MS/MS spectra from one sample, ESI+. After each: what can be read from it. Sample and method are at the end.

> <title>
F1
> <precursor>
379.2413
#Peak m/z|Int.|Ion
251.089|14|
250.086|100|C16H12NO2+ from *OC(=O)C(C#N)=C(c1ccccc1)c1ccccc1
233.077|5|
232.075|23|
204.080|14|C15H10N+ from *C(C#N)=C(c1ccccc1)c1ccccc1
203.071|8|
105.032|4|
ID: Likely Octocrylene, CCCCC(CC)COC(=O)C(C#N)=C(c1ccccc1)c1ccccc1 (C24H27NO2, [M+NH4]+). Class: Benzene and substituted derivatives. Estimated probability 0.78. Eluted at 7.3 min.
Candidates for C24H27NO2 [M+NH4]+, with the chance of each: Octocrylene, CCCCC(CC)COC(=O)C(C#N)=C(c1ccccc1)c1ccccc1: 78% | octan-2-yl 2-cyano-3,3-diphenylprop-2-enoate, CCCCCCC(C)OC(=O)C(C#N)=C(c1ccccc1)c1ccccc1: 4% | something else: 18%

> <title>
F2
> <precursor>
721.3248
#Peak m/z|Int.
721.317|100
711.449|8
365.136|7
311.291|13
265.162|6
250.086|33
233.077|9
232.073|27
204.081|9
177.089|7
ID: Best ion formula, uncertain: C38H50NaO12+. A better scan would help confirm this. Eluted at 7.3 min.

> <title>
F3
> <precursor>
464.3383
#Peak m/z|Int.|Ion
464.334|100|precursor
450.261|5|
449.252|21|
427.292|5|
425.337|5|
424.386|5|
385.269|8|
370.299|11|
369.295|63|
313.271|6|C19H37O3+
ID: Ion C25H47NNaO5+, likely [M+Na]+ of C25H47NO5; structure open. This ion alone may not settle the call. Estimated probability 0.80. Eluted at 7.2 min.

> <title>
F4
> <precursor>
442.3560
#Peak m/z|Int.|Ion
442.351|19|precursor
364.339|3|
348.316|16|
347.314|100|C20H43O4+ loss of C5H5NO
206.137|11|C9H20NO4+
189.130|7|
188.127|48|C9H18NO3+
151.096|22|C6H15O4+
133.085|5|
ID: Ion C25H48NO5+, likely [M+H]+ of C25H47NO5; structure open. A better scan would help confirm this. Estimated probability 0.75. Eluted at 7.2 min.

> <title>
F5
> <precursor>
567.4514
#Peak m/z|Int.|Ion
565.365|12|
564.858|8|
556.848|8|
556.351|10|
371.226|13|C16H35O9+
285.276|9|C18H37O2+
284.264|22|
283.262|100|C18H35O2+
177.112|13|C8H17O4+
133.085|20|C6H13O3+
ID: Best ion formula, uncertain: C30H63O9+. A better scan would help confirm this. Estimated probability 0.75. Eluted at 7.3 min.
Candidates for C30H62O9 [M+H]+, with the chance of each: CCCCCCCCCCCCCCOCCOCCOCCOCCOCCOCCOCCOCCO: 30% | CC(C)(C)OCCCCCCCCCCCCOCCOCCOCCOCCOCCOCCOCCO: 4% | something else: 66%

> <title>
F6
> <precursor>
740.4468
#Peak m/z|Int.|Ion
384.192|92|
379.281|41|C23H39O4+
379.233|22|C24H31N2O2+
362.210|43|
311.294|41|C20H39O2+
251.088|18|
250.085|97|C16H12NO2+
233.079|27|
232.075|100|C16H10NO+
204.079|29|C15H10N+
ID: Best ion formula, uncertain: C48H58N3O4+. This ion alone may not settle the call. Estimated probability 0.64. Eluted at 7.3 min.

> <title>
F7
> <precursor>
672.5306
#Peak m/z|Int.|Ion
672.525|100|precursor
656.500|13|
655.498|26|C34H71O11+ loss of NH3
311.293|7|C20H39O2+
284.268|5|
283.262|14|C18H35O2+
265.165|7|C12H25O6+
221.136|5|C10H21O5+
177.110|9|C8H17O4+
133.085|11|C6H13O3+
ID: Best ion formula, uncertain: C34H74NO11+. A better scan would help confirm this. Estimated probability 0.71. Eluted at 7.2 min.
Candidates for C34H70O11 [M+NH4]+, with the chance of each: CCCCCCCCCCCCCCOCCOCCOCCOCCOCCOCCOCCOCCOCCOCCO: 30% | something else: 70%

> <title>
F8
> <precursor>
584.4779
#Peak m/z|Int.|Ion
584.471|92|precursor
578.364|12|
568.448|21|
567.445|68|C30H63O9+ loss of NH3
371.227|11|C16H35O9+
285.273|11|
284.265|28|
283.262|100|C18H35O2+
177.111|13|C8H17O4+
133.085|21|C6H13O3+
ID: Ion C30H66NO9+, likely [M+NH4]+ of C30H62O9; structure open. A better scan would help confirm this. Estimated probability 0.72. Eluted at 7.3 min.
Candidates for C30H62O9 [M+NH4]+, with the chance of each: CCCCCCCCCCCCCCOCCOCCOCCOCCOCCOCCOCCOCCO: 49% | something else: 51%

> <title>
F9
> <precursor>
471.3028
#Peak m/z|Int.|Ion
409.201|6|
393.349|6|
392.344|25|
391.341|100|C22H47O5+ loss of SO3
285.276|7|C18H37O2+
227.194|4|
196.124|7|
195.122|30|C8H19O5+
177.110|8|C8H17O4+
133.084|10|C6H13O3+
ID: [M+H]+ of C22H46O8S; a weak lead is CCCCCCCCCCCCCCOCCOCCOCCOCCOS(=O)(=O)O or something close to it. Class: Organic sulfuric acids and derivatives. Estimated probability 0.68. Eluted at 7.3 min.
Candidates for C22H46O8S [M+H]+, with the chance of each: CCCCCCCCCCCCCCOCCOCCOCCOCCOS(=O)(=O)O: 68% | something else: 32%

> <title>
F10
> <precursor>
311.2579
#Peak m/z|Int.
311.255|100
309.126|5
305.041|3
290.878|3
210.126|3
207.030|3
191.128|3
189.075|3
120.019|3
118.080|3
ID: Best ion formula, uncertain: C19H35O3+. A better scan would help confirm this. Eluted at 7.0 min.

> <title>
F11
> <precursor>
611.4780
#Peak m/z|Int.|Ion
611.469|50|precursor
609.886|24|
609.391|52|
608.890|52|
415.252|23|C18H39O10+
311.292|26|C20H39O2+
285.276|28|C18H37O2+
283.261|100|C18H35O2+
177.110|41|C8H17O4+
133.085|63|C6H13O3+
ID: Best ion formula, uncertain: C32H67O10+. A better scan would help confirm this. Estimated probability 0.69. Eluted at 7.3 min.
Candidates for C32H66O10 [M+H]+, with the chance of each: CCCCCCCCCCCCCCOCCOCCOCCOCCOCCOCCOCCOCCOCCO: 26% | CCCCCCCCCCCCOCCCCOCCOCCOCCOCCOCCOCCOCCOCCO: 3% | something else: 71%

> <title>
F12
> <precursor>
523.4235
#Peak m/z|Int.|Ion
523.416|8|precursor
512.319|5|
479.398|6|
327.199|5|C14H31O8+
305.151|5|
284.265|26|
283.262|100|C18H35O2+
177.111|8|
175.095|5|C8H15O4+
133.087|11|
ID: Ion C28H59O8+, likely [M+H]+ of C28H58O8; structure open. Class: Organooxygen compounds. A better scan would help confirm this. Estimated probability 0.86. Eluted at 7.3 min.
Candidates for C28H58O8 [M+H]+, with the chance of each: CCCCCCCCCCCCCCOCCOCCOCCOCCOCCOCCOCCO: 36% | something else: 64%

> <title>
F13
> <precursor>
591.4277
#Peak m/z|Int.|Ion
591.421|12|precursor
449.253|6|C25H37O7+
429.372|9|C29H49O2+
413.363|6|
412.365|20|
411.361|100|C29H47O+
304.260|10|
301.210|6|
141.111|6|
107.084|7|C8H11+
ID: Best ion formula, uncertain: C35H59O7+. A better scan would help confirm this. Estimated probability 0.78. Eluted at 7.2 min.

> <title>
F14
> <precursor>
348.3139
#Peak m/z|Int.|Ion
331.283|8|C19H39O4+ loss of NH3
314.275|26|
313.272|100|C19H37O3+ loss of H2O + NH3
257.245|11|C16H33O2+ loss of C3H9NO2
240.242|14|
239.236|94|C16H31O+
221.227|5|C16H29+
123.116|7|C9H15+
110.102|4|
97.097|4|
ID: Tentatively the lipid MG 16:0 (C19H38O4, [M+NH4]+). Estimated probability 0.53. Eluted at 7.2 min.

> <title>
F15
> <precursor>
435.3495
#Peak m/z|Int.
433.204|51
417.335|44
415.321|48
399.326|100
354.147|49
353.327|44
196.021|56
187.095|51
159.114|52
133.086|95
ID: Best ion formula, uncertain: C27H47O4+. Some main peaks are unassigned, so the spectrum may be mixed. Eluted at 7.2 min.

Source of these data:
Organism: Homo sapiens
MS platform: maXis
Study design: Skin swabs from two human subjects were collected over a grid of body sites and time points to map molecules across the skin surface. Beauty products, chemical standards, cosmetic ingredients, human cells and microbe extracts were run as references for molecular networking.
Material: skin swab
Title: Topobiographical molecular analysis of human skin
